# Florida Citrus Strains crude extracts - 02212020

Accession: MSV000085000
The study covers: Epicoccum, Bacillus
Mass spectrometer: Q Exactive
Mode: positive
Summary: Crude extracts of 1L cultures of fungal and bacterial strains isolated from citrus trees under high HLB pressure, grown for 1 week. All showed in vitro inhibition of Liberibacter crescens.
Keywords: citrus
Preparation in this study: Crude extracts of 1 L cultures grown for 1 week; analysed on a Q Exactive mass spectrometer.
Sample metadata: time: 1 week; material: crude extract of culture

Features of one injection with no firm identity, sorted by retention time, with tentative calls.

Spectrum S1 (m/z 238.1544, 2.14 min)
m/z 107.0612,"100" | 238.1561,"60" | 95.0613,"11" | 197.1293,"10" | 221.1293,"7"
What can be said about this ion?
Fragments with one fitting formula: 107.0612 C6H7N2+, 95.0613 C5H7N2+.

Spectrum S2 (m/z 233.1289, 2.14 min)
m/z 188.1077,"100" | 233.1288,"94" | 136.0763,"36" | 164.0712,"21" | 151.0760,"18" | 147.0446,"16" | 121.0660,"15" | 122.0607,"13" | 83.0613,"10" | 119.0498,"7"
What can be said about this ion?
Ion formula probably C13H17N2O2+.
Peak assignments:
233.1288: C13H17N2O2+ precursor
188.1077: C12H14NO+ (loss of CH3NO)
164.0712: C9H10NO2+ (loss of C4H7N)
151.0760: C9H11O2+ (loss of C4H6N2)
147.0446: C9H7O2+ (loss of C4H10N2)
136.0763: C8H10NO+ (loss of C5H7NO)
122.0607: C7H8NO+
121.0660: C8H9O+
119.0498: C8H7O+
83.0613: C4H7N2+

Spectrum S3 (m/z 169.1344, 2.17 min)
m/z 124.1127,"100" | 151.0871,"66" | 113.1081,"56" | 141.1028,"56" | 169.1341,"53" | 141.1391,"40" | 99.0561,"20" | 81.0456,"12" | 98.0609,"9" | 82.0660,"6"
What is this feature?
Ion C9H17N2O+, likely [M+H]+ of C9H16N2O; structure open.
Peak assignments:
169.1341: C9H17N2O+ precursor
141.1391: C8H17N2+ (loss of CO)
141.1028: C7H13N2O+ (loss of C2H4)
124.1127: C8H14N+ (loss of CH3NO)
113.1081: C6H13N2+ (loss of C3H4O)
99.0561: C4H7N2O+ (loss of C5H10)
98.0609: C5H8NO+ (loss of C4H9N)
82.0660: C5H8N+ (loss of C4H9NO)
81.0456: C4H5N2+ (loss of C5H12O)

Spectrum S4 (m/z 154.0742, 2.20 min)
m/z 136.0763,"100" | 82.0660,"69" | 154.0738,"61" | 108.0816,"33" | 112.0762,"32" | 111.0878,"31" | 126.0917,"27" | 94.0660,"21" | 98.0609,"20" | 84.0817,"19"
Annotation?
Fragments with one fitting formula: 112.0762 C6H10NO+, 108.0816 C7H10N+, 98.0609 C5H8NO+, 94.0660 C6H8N+, 84.0817 C5H10N+, 82.0660 C5H8N+.

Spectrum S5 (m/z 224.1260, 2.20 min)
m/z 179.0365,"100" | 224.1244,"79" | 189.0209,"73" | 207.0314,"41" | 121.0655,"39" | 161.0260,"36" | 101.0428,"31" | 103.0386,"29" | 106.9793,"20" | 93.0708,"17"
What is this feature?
No confident match or formula.

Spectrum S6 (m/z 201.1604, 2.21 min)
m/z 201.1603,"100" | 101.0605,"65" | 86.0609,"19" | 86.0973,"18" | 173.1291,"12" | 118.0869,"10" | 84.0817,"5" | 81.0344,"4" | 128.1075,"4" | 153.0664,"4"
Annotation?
Ion C10H21N2O2+, likely [M+H]+ of C10H20N2O2; structure open.
Peak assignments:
201.1603: C10H21N2O2+ precursor
173.1291: C8H17N2O2+ (loss of C2H4)
128.1075: C7H14NO+ (loss of C3H7NO)
118.0869: C5H12NO2+ (loss of C5H9N)
101.0605: C5H9O2+
86.0973: C5H12N+
86.0609: C4H8NO+
84.0817: C5H10N+
81.0344: C5H5O+

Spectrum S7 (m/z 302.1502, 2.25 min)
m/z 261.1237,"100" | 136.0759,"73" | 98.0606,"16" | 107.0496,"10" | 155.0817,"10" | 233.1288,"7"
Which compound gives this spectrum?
Ion formula probably C16H20N3O3+.
Peak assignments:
261.1237: C14H17N2O3+ (loss of C2H3N)
233.1288: C13H17N2O2+ (loss of C3H3NO)
155.0817: C7H11N2O2+
136.0759: C8H10NO+
107.0496: C7H7O+
98.0606: C5H8NO+

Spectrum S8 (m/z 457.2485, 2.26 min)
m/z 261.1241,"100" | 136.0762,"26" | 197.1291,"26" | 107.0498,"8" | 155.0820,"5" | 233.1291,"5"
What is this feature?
[M+H]+ of C24H32N4O5; a weak lead is Mabetailiamide, CC(C)C1NC(=O)C2CCCN2C(=O)C(Cc2ccc(O)cc2)NC(=O)C2CCCN2C1=O or something close to it.
Peak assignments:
261.1241: C14H17N2O3+
233.1291: C13H17N2O2+
197.1291: C10H17N2O2+
155.0820: C7H11N2O2+
136.0762: C8H10NO+
107.0498: C7H7O+
Ranked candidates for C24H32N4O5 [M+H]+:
Mabetailiamide, CC(C)C1NC(=O)C2CCCN2C(=O)C(Cc2ccc(O)cc2)NC(=O)C2CCCN2C1=O 59%
not listed 41%

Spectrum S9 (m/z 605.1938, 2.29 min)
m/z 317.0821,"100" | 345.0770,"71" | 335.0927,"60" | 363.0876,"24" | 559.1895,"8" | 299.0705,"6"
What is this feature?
Tentative formulas, best first: C35H29N2O8+ (score 0.52, explains 100%). Top candidate: [M+H]+ of C35H28N2O8. Assuming C35H29N2O8+: main product ions: 559.1895 C34H27N2O6+, 363.0876 C21H15O6+, 345.0770 C21H13O5+, 335.0927 C20H15O5+, 317.0821 C20H13O4+, 299.0705 C20H11O3+.

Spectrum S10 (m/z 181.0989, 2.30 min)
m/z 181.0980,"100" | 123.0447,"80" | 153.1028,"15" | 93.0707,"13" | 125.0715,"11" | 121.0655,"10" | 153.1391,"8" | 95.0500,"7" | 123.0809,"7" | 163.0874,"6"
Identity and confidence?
Fragments with one fitting formula: 153.1028 C8H13N2O+, 125.0715 C6H9N2O+, 123.0809 C8H11O+, 123.0447 C7H7O2+, 121.0655 C8H9O+, 95.0500 C6H7O+, 93.0707 C7H9+.

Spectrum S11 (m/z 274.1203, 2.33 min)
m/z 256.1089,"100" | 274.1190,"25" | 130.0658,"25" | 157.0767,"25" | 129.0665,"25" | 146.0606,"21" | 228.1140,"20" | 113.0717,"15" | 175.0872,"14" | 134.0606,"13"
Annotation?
[M+H]+ of C14H15N3O3; a weak lead is CC1NC(=O)C2CC3(O)c4ccccc4NC3N2C1=O or something close to it.
Peak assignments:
274.1190: C14H16N3O3+ precursor
256.1089: C14H14N3O2+ (loss of H2O)
228.1140: C13H14N3O+ (loss of CH2O2)
175.0872: C10H11N2O+ (loss of C4H5NO2)
157.0767: C10H9N2+
146.0606: C9H8NO+
134.0606: C8H8NO+
130.0658: C9H8N+
129.0665: C5H9N2O2+
113.0717: C5H9N2O+
Ranked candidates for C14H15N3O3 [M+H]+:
CC1NC(=O)C2CC3(O)c4ccccc4NC3N2C1=O 32%
not listed 68%

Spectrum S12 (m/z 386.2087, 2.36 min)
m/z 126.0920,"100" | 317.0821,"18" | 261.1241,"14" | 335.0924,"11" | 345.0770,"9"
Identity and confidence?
Tentative formulas, best first: C21H28N3O4+ (score 0.59, explains 68%). Top candidate: [M+H]+ of C21H27N3O4. Assuming C21H28N3O4+: peaks explained: 261.1241 C14H17N2O3+, 126.0920 C7H12NO+.

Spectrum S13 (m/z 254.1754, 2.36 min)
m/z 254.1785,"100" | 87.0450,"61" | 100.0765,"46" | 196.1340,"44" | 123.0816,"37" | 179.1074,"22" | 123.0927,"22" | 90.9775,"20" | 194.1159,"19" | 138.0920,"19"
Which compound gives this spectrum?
Tentative formulas, best first: C14H24NO3+ (score 0.82, explains 56%). Top candidate: [M+H]+ of C14H23NO3. Assuming C14H24NO3+: fragment formulas: 196.1340 C11H18NO2+, 179.1074 C11H15O2+, 138.0920 C8H12NO+, 123.0816 C8H11O+, 100.0765 C5H10NO+, 87.0450 C4H7O2+.

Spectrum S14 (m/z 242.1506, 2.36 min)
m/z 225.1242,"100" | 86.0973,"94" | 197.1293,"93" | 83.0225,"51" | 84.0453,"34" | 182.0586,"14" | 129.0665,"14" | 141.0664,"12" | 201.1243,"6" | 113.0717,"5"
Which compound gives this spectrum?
[M+H]+ of C11H19N3O3; a weak lead is CC(C)CC1NC(=O)C(CCC(N)=O)NC1=O or something close to it. Likely class: Carboxylic acids and derivatives.
Peak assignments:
225.1242: C11H17N2O3+ (loss of NH3)
201.1243: C9H17N2O3+ (loss of C2H3N)
197.1293: C10H17N2O2+ (loss of CH3NO)
141.0664: C6H9N2O2+
129.0665: C5H9N2O2+
113.0717: C5H9N2O+
86.0973: C5H12N+
84.0453: C4H6NO+
Ranked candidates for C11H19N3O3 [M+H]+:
CC(C)CC1NC(=O)C(CCC(N)=O)NC1=O 61%
3-(5-butan-2-yl-3,6-dioxopiperazin-2-yl)propanamide, CCC(C)C1NC(=O)C(CCC(N)=O)NC1=O (in silico) 3%
not listed 36%

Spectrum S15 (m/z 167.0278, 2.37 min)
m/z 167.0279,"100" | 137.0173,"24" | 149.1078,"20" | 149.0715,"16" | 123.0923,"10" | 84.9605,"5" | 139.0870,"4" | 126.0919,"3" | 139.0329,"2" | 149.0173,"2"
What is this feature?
Precursor loses CH2O to 137.0173.

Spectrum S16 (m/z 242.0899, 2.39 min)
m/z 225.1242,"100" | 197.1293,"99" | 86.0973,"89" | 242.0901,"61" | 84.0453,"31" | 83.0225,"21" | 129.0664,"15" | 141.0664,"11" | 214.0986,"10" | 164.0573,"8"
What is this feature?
Fragments with one fitting formula: 164.0573 C6H6N5O+, 141.0664 C6H9N2O2+, 129.0664 C5H9N2O2+, 86.0973 C5H12N+, 84.0453 C4H6NO+.

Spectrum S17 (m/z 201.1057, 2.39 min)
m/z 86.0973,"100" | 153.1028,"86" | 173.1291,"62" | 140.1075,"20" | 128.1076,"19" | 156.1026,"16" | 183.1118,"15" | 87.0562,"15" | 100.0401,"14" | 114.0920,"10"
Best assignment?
Precursor loses CH4S to 153.1028. Fragments with one fitting formula: 153.1028 C8H13N2O+, 140.1075 C8H14NO+, 128.1076 C7H14NO+, 114.0920 C6H12NO+, 87.0562 C3H7N2O+, 86.0973 C5H12N+.

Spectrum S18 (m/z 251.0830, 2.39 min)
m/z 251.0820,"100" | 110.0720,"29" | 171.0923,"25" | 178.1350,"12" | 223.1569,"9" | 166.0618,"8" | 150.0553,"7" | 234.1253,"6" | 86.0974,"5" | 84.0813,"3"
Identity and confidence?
Fragments with one fitting formula: 171.0923 C11H11N2+, 110.0720 C5H8N3+, 86.0974 C5H12N+, 84.0813 C5H10N+.

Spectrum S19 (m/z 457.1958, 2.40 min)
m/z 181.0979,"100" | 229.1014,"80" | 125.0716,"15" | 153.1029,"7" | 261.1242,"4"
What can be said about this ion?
Ion formula probably C20H33N4O4S2+.
Peak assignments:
261.1242: C14H17N2O3+
181.0979: C9H13N2O2+
153.1029: C8H13N2O+
125.0716: C6H9N2O+

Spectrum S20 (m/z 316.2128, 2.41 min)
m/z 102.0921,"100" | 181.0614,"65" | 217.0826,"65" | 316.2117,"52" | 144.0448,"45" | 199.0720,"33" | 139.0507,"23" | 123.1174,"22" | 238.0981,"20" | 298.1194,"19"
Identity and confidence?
The ion is C16H30NO5+. This scan alone may not settle the call.

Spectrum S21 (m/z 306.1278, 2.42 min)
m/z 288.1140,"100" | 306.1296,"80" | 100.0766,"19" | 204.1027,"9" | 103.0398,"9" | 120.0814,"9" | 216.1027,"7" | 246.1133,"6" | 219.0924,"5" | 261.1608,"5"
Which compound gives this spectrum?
Fragments with one fitting formula: 120.0814 C8H10N+, 103.0398 C4H7O3+, 100.0766 C5H10NO+.

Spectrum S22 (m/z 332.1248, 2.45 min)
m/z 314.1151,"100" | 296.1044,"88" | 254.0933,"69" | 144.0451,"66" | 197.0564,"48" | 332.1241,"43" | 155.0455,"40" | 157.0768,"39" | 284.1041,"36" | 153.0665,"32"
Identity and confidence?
Ion formula probably C16H18N3O5+.
Peak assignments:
332.1241: C16H18N3O5+ precursor
314.1151: C16H16N3O4+ (loss of H2O)
296.1044: C16H14N3O3+ (loss of 2 H2O)
284.1041: C15H14N3O3+ (loss of CH4O2)
254.0933: C14H12N3O2+ (loss of C2H6O3)
197.0564: C8H9N2O4+
157.0768: C10H9N2+
155.0455: C6H7N2O3+
153.0665: C7H9N2O2+
144.0451: C9H6NO+

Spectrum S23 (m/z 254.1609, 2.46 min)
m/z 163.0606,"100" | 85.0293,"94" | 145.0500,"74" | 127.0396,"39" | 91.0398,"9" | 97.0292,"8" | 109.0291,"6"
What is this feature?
Ion C10H24NO6+, likely [M+NH4]+ of C10H20O6; structure open. Some main peaks are unassigned, so the spectrum may be mixed.

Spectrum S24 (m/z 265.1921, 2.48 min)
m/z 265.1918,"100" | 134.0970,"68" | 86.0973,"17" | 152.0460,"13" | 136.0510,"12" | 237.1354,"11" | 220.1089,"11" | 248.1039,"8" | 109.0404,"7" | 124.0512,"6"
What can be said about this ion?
Ion formula probably C15H25N2O2+.
Peak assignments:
265.1918: C15H25N2O2+ precursor
134.0970: C9H12N+
109.0404: C5H5N2O+
86.0973: C5H12N+

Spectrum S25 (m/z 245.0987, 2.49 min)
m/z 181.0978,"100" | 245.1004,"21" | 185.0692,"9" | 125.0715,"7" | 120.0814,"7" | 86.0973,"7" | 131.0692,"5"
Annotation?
Not annotated.

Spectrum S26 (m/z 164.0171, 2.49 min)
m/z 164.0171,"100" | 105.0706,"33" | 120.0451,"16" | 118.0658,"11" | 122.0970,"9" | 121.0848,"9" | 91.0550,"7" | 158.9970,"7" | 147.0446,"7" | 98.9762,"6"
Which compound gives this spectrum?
Not annotated.

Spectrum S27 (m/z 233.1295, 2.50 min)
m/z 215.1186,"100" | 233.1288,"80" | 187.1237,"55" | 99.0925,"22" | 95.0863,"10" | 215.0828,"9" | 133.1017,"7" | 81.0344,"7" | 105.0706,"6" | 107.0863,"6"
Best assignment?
Ion C13H17N2O2+, likely [M+H]+ of C13H16N2O2; structure open. This scan alone may not settle the call.
Peak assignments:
233.1288: C13H17N2O2+ precursor
215.1186: C13H15N2O+ (loss of H2O)
187.1237: C12H15N2+ (loss of CH2O2)
133.1017: C10H13+
107.0863: C8H11+
105.0706: C8H9+
99.0925: C5H11N2+
95.0863: C7H11+
81.0344: C5H5O+

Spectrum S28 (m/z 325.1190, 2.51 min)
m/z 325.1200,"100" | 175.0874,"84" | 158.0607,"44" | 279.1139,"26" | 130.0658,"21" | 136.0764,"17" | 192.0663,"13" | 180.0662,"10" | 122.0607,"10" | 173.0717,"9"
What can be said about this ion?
Ion formula probably C18H17N2O4+.
Peak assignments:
325.1200: C18H17N2O4+ precursor
279.1139: C17H15N2O2+ (loss of CH2O2)
192.0663: C10H10NO3+
180.0662: C9H10NO3+
175.0874: C10H11N2O+
173.0717: C10H9N2O+
158.0607: C10H8NO+
136.0764: C8H10NO+
130.0658: C9H8N+
122.0607: C7H8NO+
Ranked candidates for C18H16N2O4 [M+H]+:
O=CNC(=Cc1ccc(O)cc1)C(=Cc1ccc(O)cc1)NC=O 14%
2-benzamido-3-(2-oxo-1,3-dihydroindol-3-yl)propanoic acid, O=C(NC(CC1C(=O)Nc2ccccc21)C(=O)O)c1ccccc1 4%
not listed 82%

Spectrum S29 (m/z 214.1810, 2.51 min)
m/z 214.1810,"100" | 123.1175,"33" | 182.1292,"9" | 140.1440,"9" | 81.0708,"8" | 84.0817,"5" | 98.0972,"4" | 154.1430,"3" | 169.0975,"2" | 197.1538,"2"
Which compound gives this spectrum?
Ion C12H24NO2+, likely [M+H]+ of C12H23NO2; structure open.
Peak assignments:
214.1810: C12H24NO2+ precursor
197.1538: C12H21O2+ (loss of NH3)
140.1440: C9H18N+ (loss of C3H6O2)
123.1175: C9H15+ (loss of C3H9NO2)
98.0972: C6H12N+
84.0817: C5H10N+
81.0708: C6H9+

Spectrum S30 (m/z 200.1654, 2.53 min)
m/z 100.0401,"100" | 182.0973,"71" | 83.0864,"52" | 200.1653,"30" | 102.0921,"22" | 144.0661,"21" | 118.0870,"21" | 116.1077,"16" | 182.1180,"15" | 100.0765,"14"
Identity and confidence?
Ion C11H22NO2+, likely [M+H]+ of C11H21NO2; structure open.
Peak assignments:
200.1653: C11H22NO2+ precursor
118.0870: C5H12NO2+ (loss of C6H10)
116.1077: C6H14NO+ (loss of C5H8O)
102.0921: C5H12NO+ (loss of C6H10O)
100.0765: C5H10NO+
100.0401: C4H6NO2+
83.0864: C6H11+
